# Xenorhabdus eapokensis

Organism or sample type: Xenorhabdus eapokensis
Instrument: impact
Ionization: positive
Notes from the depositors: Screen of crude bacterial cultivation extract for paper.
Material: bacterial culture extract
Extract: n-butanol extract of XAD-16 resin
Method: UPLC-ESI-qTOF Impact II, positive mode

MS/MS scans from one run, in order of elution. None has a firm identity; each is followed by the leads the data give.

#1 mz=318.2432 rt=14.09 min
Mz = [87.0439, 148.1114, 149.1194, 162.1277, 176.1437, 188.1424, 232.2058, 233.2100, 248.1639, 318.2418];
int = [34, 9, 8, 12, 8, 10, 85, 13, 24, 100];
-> Small ions: 87.0439 C4H7O2+. Formula candidates: C20H32NO2+ 0.46. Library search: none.

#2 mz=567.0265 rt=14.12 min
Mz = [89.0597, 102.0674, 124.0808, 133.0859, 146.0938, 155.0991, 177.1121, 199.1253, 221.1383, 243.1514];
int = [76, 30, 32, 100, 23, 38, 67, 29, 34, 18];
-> Small ions: 89.0597 C4H9O2+. Formula: undetermined. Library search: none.

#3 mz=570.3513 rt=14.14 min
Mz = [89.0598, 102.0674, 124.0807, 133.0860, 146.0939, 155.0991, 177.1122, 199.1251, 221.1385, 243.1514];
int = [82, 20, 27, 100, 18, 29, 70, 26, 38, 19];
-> Small ions: 89.0598 C4H9O2+. Formula candidates: C30H53NO7P+ 0.20. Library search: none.

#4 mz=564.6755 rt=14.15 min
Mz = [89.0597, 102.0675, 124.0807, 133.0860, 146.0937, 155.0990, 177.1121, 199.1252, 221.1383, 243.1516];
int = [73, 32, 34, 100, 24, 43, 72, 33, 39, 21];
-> Small ions: 89.0597 C4H9O2+. Formula: undetermined. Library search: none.

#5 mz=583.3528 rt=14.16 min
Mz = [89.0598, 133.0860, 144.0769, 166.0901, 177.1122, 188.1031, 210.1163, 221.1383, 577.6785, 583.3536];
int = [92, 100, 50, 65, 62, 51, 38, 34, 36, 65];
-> Small ions: 89.0598 C4H9O2+. Formula: undetermined. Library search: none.

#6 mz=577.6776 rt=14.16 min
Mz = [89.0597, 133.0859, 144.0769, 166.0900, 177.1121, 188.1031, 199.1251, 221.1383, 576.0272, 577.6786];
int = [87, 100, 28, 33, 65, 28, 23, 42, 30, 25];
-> Small ions: 89.0597 C4H9O2+. Formula: undetermined. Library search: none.

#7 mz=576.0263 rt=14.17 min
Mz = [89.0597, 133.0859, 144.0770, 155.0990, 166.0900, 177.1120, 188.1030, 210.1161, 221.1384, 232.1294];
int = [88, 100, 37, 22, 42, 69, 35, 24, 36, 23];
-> Small ions: 89.0597 C4H9O2+. Formula: undetermined. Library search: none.

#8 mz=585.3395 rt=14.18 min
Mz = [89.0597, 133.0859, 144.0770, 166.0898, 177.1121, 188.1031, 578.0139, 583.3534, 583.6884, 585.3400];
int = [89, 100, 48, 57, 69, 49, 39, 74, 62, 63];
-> Small ions: 89.0597 C4H9O2+. Formula: undetermined. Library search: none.

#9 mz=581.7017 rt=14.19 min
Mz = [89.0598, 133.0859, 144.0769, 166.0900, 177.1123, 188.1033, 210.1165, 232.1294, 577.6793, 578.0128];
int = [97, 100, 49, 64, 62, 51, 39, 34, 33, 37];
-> Small ions: 89.0598 C4H9O2+. Formula: undetermined. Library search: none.

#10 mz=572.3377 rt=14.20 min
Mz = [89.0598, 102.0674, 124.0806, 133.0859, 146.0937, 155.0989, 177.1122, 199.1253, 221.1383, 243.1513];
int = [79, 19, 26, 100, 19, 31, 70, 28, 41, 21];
annotation = ["C4H9O2+", "", "", "", "", "", "", "", "C10H21O5+", "C15H19N2O+"]
-> Tentatively [N-]=[N+]=NCCOCCOCCOCCOCCOCCOCCOCCOCCOCCOCCOCCO (C24H49N3O12, [M+H]+). (p = 0.69).
Ranked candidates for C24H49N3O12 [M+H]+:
- [N-]=[N+]=NCCOCCOCCOCCOCCOCCOCCOCCOCCOCCOCCOCCO 0.69
- something else 0.31

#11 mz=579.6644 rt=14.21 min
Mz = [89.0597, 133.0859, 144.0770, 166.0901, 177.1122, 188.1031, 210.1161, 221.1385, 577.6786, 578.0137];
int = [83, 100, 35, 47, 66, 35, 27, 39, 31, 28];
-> Small ions: 89.0597 C4H9O2+. Formula: undetermined. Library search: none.

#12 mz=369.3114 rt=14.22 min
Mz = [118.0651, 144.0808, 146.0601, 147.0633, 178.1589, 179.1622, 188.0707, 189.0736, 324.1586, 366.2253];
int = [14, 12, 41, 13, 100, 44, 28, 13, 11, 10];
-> Small ions: 118.0651 C8H8N+. Formula: undetermined. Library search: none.

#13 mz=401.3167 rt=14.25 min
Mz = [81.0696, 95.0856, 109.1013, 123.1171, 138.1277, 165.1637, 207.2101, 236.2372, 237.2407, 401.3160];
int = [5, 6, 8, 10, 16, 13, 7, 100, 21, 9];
annotation = ["C6H9+", "C7H11+", "C8H13+", "C9H15+", "C9H16N+", "C12H21+", "C15H27+", "C16H30N+", "", "precursor"]
-> Best ion formula, uncertain: C25H41N2O2+. (p = 0.81)

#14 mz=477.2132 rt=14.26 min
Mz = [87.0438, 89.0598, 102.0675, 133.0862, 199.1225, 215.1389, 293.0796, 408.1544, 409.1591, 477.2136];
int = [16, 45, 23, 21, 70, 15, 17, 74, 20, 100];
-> Small ions: 89.0598 C4H9O2+, 87.0438 C4H7O2+. Formula: undetermined. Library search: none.

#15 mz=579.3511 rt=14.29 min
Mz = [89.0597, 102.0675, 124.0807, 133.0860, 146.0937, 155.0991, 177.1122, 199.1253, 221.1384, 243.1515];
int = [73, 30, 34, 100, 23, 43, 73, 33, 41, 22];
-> Small ions: 89.0597 C4H9O2+. Formula: undetermined. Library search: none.
